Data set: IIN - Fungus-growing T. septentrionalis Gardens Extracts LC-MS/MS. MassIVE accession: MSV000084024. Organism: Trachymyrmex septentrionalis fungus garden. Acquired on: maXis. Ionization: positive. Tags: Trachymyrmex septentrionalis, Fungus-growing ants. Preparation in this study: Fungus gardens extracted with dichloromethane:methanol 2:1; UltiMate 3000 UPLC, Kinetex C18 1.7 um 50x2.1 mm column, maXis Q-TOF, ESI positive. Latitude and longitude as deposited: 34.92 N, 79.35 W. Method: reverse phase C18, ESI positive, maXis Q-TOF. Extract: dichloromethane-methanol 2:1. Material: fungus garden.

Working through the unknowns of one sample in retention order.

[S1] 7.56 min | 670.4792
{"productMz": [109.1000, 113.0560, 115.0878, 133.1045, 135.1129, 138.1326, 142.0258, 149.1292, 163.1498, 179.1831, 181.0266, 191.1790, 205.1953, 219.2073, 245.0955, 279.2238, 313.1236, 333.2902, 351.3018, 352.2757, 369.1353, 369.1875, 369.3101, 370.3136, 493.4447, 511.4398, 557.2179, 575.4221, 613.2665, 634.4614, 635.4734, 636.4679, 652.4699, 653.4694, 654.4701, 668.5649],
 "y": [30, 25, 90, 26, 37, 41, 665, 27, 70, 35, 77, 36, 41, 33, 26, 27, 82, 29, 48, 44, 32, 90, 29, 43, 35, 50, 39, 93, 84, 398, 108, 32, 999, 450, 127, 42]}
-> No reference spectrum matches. No confident formula. Neutral losses: H2O to 652.4699, 2 H2O to 634.4614. By mass alone: 115.0878 C5H11N2O+.

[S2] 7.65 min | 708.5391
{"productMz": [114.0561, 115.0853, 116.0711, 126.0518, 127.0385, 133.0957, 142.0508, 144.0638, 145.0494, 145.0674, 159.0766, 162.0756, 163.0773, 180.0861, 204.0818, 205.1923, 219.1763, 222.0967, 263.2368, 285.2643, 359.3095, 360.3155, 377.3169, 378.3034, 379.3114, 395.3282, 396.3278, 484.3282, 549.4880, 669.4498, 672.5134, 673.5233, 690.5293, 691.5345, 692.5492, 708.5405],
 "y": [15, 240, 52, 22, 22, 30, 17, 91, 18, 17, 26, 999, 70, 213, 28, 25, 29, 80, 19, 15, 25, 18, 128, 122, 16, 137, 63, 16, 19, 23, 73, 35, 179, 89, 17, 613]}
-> [M+H]+ of C41H73NO8; probably Bacteriohopanetetrol carbapseudopentose ether, CC(CCC(O)C(O)C(O)COC1C(N)C(O)C(O)C1(O)CO)C1CCC2(C)C1CCC1(C)C2CCC2C3(C)CCCC(C)(C)C3CCC21C or a near isomer. Likely class: Prenol lipids.
Peak formulas, by exact mass: m/z 116.0711 C5H10NO2+; m/z 162.0756 C6H12NO4+; m/z 180.0861 C6H14NO5+; m/z 222.0967 C8H16NO6+; m/z 377.3169 C28H41+; m/z 690.5293 C41H72NO7+; m/z 708.5405 C41H74NO8+ (precursor)
Structure candidates for C41H73NO8 [M+H]+, most likely first: Bacteriohopanetetrol carbapseudopentose ether, CC(CCC(O)C(O)C(O)COC1C(N)C(O)C(O)C1(O)CO)C1CCC2(C)C1CCC1(C)C2CCC2C3(C)CCCC(C)(C)C3CCC21C, p=20%; none of these, p=80%

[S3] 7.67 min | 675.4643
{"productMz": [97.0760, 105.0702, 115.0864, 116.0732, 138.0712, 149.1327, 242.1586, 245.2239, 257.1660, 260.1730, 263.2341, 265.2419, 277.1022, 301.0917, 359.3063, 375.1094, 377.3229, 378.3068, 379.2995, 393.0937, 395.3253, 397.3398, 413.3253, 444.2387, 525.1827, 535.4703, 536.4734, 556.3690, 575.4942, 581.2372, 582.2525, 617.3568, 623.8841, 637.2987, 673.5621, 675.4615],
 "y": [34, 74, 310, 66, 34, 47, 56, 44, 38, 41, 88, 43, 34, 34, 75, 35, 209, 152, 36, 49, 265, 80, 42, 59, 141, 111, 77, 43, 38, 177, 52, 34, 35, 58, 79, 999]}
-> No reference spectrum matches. No confident formula. By mass alone: 149.1327 C11H17+, 115.0864 C5H11N2O+, 105.0702 C8H9+, 97.0760 C5H9N2+.

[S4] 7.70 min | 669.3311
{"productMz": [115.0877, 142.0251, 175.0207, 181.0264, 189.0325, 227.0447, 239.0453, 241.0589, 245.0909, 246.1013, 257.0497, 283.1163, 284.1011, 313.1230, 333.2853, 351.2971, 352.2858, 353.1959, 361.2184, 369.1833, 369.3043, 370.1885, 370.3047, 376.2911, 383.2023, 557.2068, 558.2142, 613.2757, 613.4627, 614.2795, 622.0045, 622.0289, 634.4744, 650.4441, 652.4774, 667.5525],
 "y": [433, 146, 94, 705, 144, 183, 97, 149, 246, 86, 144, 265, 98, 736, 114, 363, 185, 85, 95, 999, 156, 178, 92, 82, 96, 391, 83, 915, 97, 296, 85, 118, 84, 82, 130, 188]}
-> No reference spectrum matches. Formula candidates: C27H45N10O10+ (score 0.11, explains 93%). By mass alone: 115.0877 C5H11N2O+.

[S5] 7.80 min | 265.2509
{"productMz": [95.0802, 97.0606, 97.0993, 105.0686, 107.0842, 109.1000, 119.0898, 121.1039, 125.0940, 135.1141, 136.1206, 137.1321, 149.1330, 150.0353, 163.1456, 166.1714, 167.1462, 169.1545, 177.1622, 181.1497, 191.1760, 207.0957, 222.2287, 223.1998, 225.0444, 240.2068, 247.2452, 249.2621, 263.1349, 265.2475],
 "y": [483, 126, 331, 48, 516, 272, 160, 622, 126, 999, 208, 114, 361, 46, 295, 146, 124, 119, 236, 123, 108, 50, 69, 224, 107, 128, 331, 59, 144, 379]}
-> Composition C18H33O+; not identified further. Some main peaks are unassigned, so the spectrum may be mixed.

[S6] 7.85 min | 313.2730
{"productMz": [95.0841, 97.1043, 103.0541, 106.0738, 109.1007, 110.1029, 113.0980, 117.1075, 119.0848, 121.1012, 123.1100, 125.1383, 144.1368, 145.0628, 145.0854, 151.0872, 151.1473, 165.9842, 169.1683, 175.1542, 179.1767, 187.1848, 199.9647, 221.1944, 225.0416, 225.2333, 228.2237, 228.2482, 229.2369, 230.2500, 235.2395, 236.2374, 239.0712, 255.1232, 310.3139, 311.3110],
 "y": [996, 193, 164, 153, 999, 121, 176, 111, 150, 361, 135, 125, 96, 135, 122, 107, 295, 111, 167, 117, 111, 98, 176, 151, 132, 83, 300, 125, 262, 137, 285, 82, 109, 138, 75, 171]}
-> Ion formula probably C19H37O3+. Some main peaks are unassigned, so the spectrum may be mixed.

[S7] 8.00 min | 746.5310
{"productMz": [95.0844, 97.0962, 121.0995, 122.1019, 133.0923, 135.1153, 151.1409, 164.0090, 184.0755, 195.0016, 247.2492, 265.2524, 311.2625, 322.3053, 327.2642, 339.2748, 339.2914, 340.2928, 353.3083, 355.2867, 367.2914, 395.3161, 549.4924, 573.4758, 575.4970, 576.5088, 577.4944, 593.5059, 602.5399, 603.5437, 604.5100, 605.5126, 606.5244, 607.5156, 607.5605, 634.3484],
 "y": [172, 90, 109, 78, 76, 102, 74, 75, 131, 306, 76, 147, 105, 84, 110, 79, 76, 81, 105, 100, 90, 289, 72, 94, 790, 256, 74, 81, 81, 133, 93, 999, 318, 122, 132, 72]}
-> Ion formula probably C40H77NO9P+. Likely class: Glycerophospholipids.
Peak formulas, by exact mass: m/z 95.0844 C7H11+; m/z 184.0755 C12H10NO+; m/z 265.2524 C18H33O+; m/z 395.3161 C24H43O4+; m/z 576.5088 C33H71NO4P+; m/z 577.4944 C33H70O5P+; m/z 593.5059 C37H70O3P+; m/z 605.5126 C38H69O5+; m/z 606.5244 C34H73NO5P+

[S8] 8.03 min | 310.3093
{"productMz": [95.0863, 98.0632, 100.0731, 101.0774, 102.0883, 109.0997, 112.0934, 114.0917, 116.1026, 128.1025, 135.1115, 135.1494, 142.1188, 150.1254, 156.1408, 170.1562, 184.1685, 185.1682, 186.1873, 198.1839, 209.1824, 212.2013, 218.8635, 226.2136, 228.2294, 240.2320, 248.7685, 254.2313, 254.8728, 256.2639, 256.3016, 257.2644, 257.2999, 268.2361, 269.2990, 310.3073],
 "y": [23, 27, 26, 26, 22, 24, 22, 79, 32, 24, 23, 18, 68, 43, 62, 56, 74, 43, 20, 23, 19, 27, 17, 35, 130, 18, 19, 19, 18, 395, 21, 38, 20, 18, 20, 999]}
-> C20H40NO+; most likely C20H39NO as [M+H]+. No structure assigned.
Peak formulas, by exact mass: m/z 95.0863 C7H11+; m/z 109.0997 C8H13+; m/z 114.0917 C6H12NO+; m/z 184.1685 C11H22NO+; m/z 198.1839 C12H24NO+; m/z 212.2013 C13H26NO+; m/z 240.2320 C15H30NO+; m/z 256.2639 C16H34NO+; m/z 256.3016 C17H38N+; m/z 310.3073 C20H40NO+ (precursor)
Structure candidates for C20H39NO [M+H]+, most likely first: N-pentylpentadec-9-enamide, CCCCCC=CCCCCCCCC(=O)NCCCCC, p=10%; none of these, p=90%

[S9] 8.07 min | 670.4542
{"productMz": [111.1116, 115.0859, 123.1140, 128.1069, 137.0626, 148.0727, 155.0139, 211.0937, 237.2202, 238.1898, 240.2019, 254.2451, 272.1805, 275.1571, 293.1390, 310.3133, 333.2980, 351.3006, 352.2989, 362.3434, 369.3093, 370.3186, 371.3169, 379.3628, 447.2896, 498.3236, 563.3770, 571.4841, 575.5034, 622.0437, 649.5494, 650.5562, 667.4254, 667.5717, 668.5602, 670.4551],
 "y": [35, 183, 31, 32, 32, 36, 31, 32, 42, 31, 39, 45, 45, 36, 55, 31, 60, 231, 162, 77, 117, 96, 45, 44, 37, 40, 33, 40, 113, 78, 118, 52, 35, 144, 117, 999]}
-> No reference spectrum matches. No confident formula. By mass alone: 115.0859 C5H11N2O+.

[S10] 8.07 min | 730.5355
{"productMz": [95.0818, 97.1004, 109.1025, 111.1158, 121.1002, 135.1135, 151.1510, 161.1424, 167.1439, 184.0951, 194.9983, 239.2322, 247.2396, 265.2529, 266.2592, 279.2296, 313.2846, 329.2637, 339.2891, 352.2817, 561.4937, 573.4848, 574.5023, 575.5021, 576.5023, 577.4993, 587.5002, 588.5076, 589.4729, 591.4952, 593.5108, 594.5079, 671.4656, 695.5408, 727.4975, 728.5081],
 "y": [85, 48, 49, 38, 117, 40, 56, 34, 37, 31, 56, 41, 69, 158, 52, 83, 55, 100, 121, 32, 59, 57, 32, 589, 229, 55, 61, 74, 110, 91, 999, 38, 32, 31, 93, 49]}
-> Ion formula probably C40H77NO8P+. Likely class: Glycerophospholipids.
Peak formulas, by exact mass: m/z 97.1004 C7H13+; m/z 121.1002 C9H13+; m/z 265.2529 C18H33O+; m/z 279.2296 C18H31O2+; m/z 339.2891 C21H39O3+; m/z 573.4848 C37H65O4+; m/z 575.5021 C37H67O4+; m/z 587.5002 C38H67O4+; m/z 588.5076 C34H71NO4P+; m/z 589.4729 C37H66O3P+; m/z 591.4952 C37H67O5+; m/z 593.5108 C37H69O5+

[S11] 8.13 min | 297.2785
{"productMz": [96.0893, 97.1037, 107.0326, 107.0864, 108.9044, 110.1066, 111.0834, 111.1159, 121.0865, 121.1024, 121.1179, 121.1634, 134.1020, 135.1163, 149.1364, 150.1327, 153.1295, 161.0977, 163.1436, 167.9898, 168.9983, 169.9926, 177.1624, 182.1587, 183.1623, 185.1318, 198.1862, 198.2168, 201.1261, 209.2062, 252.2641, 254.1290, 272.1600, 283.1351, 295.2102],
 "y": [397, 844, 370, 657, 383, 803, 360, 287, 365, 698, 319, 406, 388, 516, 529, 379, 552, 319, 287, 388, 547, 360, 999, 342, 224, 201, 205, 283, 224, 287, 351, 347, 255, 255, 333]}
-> Ion formula probably C19H37O2+. Some main peaks are unassigned, so the spectrum may be mixed.

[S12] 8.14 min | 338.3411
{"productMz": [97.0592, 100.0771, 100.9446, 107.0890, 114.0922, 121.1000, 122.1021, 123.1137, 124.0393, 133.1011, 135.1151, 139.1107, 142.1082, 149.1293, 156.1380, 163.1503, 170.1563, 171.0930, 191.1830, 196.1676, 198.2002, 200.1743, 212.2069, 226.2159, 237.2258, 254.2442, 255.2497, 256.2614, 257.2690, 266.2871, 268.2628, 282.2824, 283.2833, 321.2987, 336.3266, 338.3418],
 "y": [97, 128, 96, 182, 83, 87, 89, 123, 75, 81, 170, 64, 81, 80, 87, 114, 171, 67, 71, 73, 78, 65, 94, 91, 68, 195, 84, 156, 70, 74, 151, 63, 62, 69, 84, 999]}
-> Composition C22H44NO+; not identified further. A better scan would help confirm this.

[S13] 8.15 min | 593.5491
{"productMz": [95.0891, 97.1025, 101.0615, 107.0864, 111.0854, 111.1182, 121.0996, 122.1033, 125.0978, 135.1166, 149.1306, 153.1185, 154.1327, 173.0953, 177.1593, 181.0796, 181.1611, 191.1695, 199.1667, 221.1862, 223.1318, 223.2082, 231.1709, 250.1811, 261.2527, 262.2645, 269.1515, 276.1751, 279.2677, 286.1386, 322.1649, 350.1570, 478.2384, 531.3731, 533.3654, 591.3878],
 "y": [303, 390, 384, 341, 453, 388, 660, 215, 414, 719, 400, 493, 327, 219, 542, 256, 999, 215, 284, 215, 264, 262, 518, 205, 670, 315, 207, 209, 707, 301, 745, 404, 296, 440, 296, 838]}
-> Ion formula probably C38H73O4+. Some main peaks are unassigned, so the spectrum may be mixed.

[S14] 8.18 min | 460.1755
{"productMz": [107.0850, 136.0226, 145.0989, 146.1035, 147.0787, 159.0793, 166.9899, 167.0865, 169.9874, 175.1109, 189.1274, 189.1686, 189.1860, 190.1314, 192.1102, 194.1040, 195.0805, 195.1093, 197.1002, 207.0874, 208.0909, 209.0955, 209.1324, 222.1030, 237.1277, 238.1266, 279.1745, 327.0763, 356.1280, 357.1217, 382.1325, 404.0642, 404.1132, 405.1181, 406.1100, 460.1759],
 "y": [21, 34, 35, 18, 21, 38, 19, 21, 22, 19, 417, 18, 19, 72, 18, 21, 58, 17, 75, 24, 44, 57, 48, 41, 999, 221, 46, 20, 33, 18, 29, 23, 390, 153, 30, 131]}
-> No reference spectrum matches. Formula candidates: C19H30N3O8S+ (score 0.11, explains 94%). Neutral losses: C4H8 to 404.1132.

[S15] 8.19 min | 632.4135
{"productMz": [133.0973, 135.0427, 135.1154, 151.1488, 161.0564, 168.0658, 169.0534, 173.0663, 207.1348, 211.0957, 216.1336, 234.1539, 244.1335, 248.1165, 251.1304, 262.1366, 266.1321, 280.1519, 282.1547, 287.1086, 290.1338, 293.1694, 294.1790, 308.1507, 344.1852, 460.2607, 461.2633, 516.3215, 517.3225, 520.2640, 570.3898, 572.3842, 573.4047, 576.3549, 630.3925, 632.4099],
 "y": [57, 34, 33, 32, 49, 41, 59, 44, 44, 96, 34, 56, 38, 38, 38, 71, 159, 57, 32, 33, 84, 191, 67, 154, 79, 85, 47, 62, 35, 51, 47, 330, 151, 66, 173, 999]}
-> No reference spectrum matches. No confident formula. Neutral losses: C4H8 to 576.3549. By mass alone: 151.1488 C11H19+.

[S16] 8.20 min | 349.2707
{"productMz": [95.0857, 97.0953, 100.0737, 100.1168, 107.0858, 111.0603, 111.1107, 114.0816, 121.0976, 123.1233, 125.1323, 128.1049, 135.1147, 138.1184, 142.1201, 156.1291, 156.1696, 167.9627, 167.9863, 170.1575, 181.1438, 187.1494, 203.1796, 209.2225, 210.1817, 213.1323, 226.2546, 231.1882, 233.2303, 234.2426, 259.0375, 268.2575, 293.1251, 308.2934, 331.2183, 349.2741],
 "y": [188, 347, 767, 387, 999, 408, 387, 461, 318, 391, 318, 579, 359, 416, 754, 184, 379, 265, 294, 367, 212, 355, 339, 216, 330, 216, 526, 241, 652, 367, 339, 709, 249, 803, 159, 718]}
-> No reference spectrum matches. No confident formula. By mass alone: 125.1323 C9H17+, 107.0858 C8H11+, 95.0857 C7H11+.
